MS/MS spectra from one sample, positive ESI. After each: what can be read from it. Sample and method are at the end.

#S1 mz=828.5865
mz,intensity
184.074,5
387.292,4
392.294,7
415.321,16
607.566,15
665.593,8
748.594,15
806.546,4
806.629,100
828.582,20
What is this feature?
Best ion formula, uncertain: C47H84NNaO7P+. Another ion of the same compound would help confirm this. Much of the strong signal is not assigned to this ion. RT = 7.8 min

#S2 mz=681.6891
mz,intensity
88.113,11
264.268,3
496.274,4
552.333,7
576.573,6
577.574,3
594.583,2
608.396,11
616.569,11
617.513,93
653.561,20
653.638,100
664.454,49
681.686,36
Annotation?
Reads as inorganic or metal-containing ion. (p = 0.80). RT = 8.0 min

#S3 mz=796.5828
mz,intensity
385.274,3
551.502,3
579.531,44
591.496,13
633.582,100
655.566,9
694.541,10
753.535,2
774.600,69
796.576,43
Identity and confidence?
C43H84NNaO8P+; most likely C43H84NO8P as [M+Na]+. No structure assigned. Likely class: Glycerophospholipids. (p = 0.81). RT = 7.8 min.
Fragment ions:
  796.576 C43H84NNaO8P+ precursor
  655.566 C41H76NaO4+ (C2H8NO4P lost)

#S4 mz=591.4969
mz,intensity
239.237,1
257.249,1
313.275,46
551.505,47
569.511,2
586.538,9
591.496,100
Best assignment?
Best ion formula, uncertain: C35H68NaO5+. RT = 7.8 min.
Fragment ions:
  591.496 C35H68NaO5+ precursor
  313.275 C19H37O3+

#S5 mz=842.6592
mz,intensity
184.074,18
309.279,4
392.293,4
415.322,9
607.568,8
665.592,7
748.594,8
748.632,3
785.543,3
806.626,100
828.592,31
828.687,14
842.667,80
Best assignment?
C48H93NO8P+; most likely C48H92NO8P as [M+H]+. No structure assigned. A better scan would help confirm this. (p = 0.77). RT = 7.8 min.
Fragment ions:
  842.667 C48H93NO8P+ precursor
  748.594 C41H83NO8P+ (C7H10 lost)
  607.568 C39H75O4+
  415.322 C27H43O3+
  184.074 C5H15NO4P+

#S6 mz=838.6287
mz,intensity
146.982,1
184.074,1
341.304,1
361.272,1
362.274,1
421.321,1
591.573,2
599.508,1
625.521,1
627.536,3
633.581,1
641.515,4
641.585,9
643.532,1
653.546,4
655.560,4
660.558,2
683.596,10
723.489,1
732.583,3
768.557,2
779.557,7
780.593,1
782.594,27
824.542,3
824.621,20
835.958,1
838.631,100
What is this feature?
Best ion formula, uncertain: C46H90NNaO8P+. Another ion of the same compound would help confirm this. (p = 0.77). RT = 7.8 min.
Fragment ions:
  838.631 C46H90NNaO8P+ precursor
  824.621 C45H88NNaO8P+ (CH2 lost)
  779.557 C43H81NaO8P+ (C3H9N lost)
  768.557 C41H80NNaO8P+ (C5H10 lost)
  723.489 C39H73NaO8P+ (C7H17N lost)
  627.536 C39H72NaO4+
  599.508 C37H68NaO4+
  341.304 C21H41O3+
  146.982 C2H5NaO4P+

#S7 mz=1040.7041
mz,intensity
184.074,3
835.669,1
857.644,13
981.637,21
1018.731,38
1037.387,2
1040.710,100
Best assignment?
Composition C62H100NNaO8P+; not identified further. RT = 7.8 min

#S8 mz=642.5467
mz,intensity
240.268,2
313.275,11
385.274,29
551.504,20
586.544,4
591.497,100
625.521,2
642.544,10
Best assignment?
Best ion formula, uncertain: C41H72NO4+. RT = 7.8 min

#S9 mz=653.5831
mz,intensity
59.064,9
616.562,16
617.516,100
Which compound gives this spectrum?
Best ion formula, uncertain: C39H77N2O5+. A better scan would help confirm this. Much of the strong signal is not assigned to this ion. RT = 8.0 min

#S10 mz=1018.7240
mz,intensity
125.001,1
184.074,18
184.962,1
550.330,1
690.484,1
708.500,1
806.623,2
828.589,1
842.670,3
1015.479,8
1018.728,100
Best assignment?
Likely the lipid PC 54:12 (C62H100NO8P, [M+H]+). (p = 0.90). RT = 7.8 min.
Fragment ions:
  1018.728 C62H101NO8P+ precursor
  828.589 C49H83NO7P+ (C13H18O lost)
  806.623 C51H85NO4P+
  184.074 C5H15NO4P+
  125.001 C2H6O4P+

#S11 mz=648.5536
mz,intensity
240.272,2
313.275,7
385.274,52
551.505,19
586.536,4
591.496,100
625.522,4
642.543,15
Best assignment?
Best ion formula, uncertain: C40H74NO5+. RT = 7.8 min.
Fragment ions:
  591.496 C37H67O5+ (C3H7N lost)
  551.505 C35H67O4+ (C5H7NO lost)
  313.275 C19H37O3+

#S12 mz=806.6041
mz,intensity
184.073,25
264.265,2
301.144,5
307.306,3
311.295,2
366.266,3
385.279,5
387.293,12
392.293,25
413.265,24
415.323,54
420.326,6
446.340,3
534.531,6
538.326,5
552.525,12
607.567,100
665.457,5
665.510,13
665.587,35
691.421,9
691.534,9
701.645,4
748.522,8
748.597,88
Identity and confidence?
Best ion formula, uncertain: C47H85NO7P+. (p = 0.61). RT = 7.8 min.
Fragment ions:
  748.597 C45H83NO5P+ (C2H2O2 lost)
  665.457 C38H66O7P+ (C9H19N lost)
  607.567 C39H75O4+ (C8H10NO3P lost)
  538.326 C29H49NO6P+
  415.323 C27H43O3+
  184.073 C5H15NO4P+

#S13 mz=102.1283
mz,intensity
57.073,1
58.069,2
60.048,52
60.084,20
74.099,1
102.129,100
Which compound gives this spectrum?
Best ion formula, uncertain: C6H16N+. RT = 7.9 min

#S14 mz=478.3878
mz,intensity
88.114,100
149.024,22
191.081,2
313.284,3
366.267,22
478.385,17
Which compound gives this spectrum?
Best ion formula, uncertain: C29H52NO4+. A better scan would help confirm this. Much of the strong signal is not assigned to this ion. RT = 7.8 min

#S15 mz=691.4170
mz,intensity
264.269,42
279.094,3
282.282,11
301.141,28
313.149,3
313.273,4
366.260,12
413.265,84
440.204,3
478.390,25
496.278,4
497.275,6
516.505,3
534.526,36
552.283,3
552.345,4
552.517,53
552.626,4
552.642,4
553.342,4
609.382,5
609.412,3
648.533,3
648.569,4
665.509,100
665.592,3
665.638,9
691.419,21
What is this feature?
Composition C40H60NaO8+; not identified further. A better scan would help confirm this. Much of the strong signal is not assigned to this ion. RT = 7.8 min

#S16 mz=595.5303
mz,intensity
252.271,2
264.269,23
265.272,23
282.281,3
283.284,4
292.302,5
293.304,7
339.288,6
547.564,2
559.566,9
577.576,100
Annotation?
Best ion formula, uncertain: C37H71O5+. Much of the strong signal is not assigned to this ion. RT = 7.9 min

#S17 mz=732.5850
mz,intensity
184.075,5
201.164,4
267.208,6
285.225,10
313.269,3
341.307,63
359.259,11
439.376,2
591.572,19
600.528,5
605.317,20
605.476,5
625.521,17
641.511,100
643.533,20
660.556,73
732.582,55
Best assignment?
Losses from the precursor: C2H8NO4P to 591.572. Formula candidates: C41H83NO7P+, score 0.19. RT = 7.7 min

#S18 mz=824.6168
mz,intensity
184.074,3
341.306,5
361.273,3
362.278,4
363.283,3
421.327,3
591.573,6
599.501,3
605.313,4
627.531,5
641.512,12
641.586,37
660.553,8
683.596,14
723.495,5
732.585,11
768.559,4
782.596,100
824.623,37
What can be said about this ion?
Best ion formula, uncertain: C47H87NO8P+. RT = 7.8 min

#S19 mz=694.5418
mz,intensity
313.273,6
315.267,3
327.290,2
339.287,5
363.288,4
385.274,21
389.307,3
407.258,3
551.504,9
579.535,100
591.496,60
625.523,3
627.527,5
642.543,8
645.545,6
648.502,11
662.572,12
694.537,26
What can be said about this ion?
Composition C37H77NO8P+; not identified further. RT = 7.8 min

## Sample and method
Sample origin: Mus musculus
Run details: time: 1 year old; method: QTOF positive mode; genotype: ABCA1/ABCG1 double knockout, RPE specific (Tyrosinase Cre); sex: male; material: retinal tissue
Study: Metabolomics Workbench ST000681 - GNPS - Retinal tissue knockout to study efflux of cholesterol (AGCA1/G1 double KO - TY and LysM cre)
